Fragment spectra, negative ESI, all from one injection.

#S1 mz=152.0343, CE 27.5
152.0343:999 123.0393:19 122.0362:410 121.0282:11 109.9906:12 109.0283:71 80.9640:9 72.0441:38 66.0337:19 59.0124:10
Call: Mass differences fit HNCO to 109.0283. Small ions: 122.0362 C5H4N3O-.

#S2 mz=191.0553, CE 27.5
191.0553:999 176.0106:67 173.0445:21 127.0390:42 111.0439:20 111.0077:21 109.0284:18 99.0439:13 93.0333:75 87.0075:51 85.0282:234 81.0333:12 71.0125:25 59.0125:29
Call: Tentative composition C7H11O6-. The call may need more than this one scan.

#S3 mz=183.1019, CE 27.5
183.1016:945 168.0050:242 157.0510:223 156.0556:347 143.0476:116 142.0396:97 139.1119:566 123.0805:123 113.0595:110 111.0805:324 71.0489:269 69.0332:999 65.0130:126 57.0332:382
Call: Mass differences fit CO2 to 139.1119, C2H4O2 to 123.0805.

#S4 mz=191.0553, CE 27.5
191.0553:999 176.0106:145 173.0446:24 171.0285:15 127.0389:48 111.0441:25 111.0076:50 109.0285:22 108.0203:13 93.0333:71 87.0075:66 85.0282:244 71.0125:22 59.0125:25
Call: Tentative composition C7H11O6-. The call may need more than this one scan.

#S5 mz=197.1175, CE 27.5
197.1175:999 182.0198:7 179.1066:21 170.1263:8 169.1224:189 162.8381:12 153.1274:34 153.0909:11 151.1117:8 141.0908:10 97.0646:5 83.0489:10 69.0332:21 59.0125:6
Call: Mass differences fit H2O to 179.1066, CO to 169.1224, CO2 to 153.1274.

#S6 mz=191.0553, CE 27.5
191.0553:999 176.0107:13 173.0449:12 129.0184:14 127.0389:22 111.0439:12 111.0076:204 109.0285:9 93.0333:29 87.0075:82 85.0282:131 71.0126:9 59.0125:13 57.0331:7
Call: Tentative composition C7H11O6-. The call may need more than this one scan.

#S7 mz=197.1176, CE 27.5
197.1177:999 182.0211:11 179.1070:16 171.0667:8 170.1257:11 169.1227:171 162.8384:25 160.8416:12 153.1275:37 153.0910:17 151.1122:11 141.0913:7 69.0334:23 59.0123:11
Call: Mass differences fit CO to 169.1227, CO2 to 153.1275.

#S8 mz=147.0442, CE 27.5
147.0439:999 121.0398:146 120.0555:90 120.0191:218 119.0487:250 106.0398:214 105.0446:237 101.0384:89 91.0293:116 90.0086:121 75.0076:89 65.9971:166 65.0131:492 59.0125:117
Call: Mass differences fit CO to 119.0487, CH2O2 to 101.0384.

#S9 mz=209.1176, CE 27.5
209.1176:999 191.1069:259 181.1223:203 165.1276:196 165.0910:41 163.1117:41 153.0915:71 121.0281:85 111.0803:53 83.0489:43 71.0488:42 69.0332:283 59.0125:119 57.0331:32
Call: Mass differences fit H2O to 191.1069, CO to 181.1223, CO2 to 165.1276, CH2O2 to 163.1117.

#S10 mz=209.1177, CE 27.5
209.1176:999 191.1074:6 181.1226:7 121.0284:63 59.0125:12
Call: Tentative composition C12H17O3-.

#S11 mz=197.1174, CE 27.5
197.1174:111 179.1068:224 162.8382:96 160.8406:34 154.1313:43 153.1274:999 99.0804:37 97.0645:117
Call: Mass differences fit H2O to 179.1068, CO2 to 153.1274.

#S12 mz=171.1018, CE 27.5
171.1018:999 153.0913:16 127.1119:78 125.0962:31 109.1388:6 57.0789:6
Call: Mass differences fit H2O to 153.0913, CO2 to 127.1119, CH2O2 to 125.0962.

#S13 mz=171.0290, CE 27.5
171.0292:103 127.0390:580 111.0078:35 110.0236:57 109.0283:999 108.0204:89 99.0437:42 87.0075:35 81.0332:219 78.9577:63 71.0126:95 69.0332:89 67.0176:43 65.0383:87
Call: Mass differences fit CO2 to 127.0390. Small ions: 108.0204 C4H2N3O-.

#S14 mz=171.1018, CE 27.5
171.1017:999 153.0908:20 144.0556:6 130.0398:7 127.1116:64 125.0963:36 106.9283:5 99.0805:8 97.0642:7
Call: Mass differences fit H2O to 153.0908, CO2 to 127.1116, CH2O2 to 125.0963.

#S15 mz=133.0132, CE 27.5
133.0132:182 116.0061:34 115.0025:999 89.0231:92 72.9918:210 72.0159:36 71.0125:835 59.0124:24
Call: Mass differences fit H2O to 115.0025, C2H4O2 to 72.9918.

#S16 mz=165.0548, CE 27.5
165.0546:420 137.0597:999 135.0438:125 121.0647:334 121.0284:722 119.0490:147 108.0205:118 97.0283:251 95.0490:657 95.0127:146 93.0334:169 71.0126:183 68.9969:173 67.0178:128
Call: Mass differences fit CO to 137.0597, CH2O to 135.0438, CO2 to 121.0647, CH2O2 to 119.0490. Small ions: 108.0205 C4H2N3O-.

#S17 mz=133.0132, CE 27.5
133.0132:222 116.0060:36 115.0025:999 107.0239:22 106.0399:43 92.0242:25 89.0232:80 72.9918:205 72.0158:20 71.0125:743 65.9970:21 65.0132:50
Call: Mass differences fit H2O to 115.0025, C2H4O2 to 72.9918.

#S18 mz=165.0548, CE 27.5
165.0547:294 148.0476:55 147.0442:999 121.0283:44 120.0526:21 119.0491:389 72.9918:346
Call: Mass differences fit H2O to 147.0442, CH2O2 to 119.0491.

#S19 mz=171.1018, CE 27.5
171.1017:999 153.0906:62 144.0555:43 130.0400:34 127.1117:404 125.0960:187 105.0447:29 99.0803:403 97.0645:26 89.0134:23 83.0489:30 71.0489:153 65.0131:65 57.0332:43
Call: Mass differences fit H2O to 153.0906, CO2 to 127.1117, CH2O2 to 125.0960.

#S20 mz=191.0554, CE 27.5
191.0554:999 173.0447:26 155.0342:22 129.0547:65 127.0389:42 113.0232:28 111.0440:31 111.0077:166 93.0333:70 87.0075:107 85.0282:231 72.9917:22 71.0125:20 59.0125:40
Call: Tentative composition C7H11O6-. The call may need more than this one scan.

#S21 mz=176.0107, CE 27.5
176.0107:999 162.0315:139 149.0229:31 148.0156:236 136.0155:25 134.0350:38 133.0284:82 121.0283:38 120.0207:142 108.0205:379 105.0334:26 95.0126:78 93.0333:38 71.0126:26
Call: Mass differences fit CO to 148.0156.

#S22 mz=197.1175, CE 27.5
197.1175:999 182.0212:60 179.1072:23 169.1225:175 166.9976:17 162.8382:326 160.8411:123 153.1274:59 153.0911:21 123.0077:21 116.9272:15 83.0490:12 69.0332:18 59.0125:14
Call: Mass differences fit CO to 169.1225, CO2 to 153.1274.

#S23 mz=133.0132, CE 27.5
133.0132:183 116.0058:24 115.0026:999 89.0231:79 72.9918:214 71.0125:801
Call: Mass differences fit H2O to 115.0026, C2H4O2 to 72.9918.

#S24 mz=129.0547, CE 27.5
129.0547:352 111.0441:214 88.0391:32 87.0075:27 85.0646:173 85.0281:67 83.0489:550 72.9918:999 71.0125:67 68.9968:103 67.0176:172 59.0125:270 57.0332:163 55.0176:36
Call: Mass differences fit H2O to 111.0441, CO2 to 85.0646, CH2O2 to 83.0489, C4H8 to 72.9918.

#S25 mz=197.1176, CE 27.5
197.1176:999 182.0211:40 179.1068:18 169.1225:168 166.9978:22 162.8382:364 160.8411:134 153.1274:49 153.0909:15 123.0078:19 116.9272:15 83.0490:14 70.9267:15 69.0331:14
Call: Mass differences fit CO to 169.1225, CO2 to 153.1274.

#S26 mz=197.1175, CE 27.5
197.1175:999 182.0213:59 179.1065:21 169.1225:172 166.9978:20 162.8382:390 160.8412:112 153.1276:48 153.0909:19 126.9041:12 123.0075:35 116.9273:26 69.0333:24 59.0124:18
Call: Mass differences fit CO to 169.1225, CO2 to 153.1276.

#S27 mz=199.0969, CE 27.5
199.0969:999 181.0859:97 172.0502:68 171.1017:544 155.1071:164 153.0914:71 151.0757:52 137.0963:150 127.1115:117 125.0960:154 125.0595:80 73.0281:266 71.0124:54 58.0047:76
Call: Mass differences fit H2O to 181.0859, CO to 171.1017, CO2 to 155.1071, C2H2O3 to 125.0960.

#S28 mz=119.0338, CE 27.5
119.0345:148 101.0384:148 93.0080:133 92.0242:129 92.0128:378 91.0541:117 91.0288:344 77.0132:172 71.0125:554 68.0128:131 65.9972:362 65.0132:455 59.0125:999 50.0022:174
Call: Possibly a dimer of the ion at 59.0125. Mass differences fit HCN to 92.0242, C2H4O2 to 59.0125.

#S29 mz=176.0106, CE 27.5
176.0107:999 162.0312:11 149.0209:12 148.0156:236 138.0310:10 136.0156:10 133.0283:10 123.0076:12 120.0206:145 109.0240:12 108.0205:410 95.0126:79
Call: Mass differences fit CO to 148.0156.

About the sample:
Source given for the study: Hydrangea macrophylla
Mass spectrometer: Q Exactive
Title: Reference metabolome of Hydrangea macrophylla, several tissues, redundant spectra removed
